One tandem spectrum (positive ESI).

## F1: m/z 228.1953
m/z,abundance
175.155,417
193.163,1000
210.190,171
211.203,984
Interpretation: Ion formula C13H26NO2+; adduct and structure open. A better scan would help confirm this. Some main peaks are unassigned, so the spectrum may be mixed. Retention time: 617 s.

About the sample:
Species: Homo sapiens
Acquired on: LTQ Velos ETD
Method: LC-MS/MS lipidomics, positive mode
Material: blood plasma
Clinical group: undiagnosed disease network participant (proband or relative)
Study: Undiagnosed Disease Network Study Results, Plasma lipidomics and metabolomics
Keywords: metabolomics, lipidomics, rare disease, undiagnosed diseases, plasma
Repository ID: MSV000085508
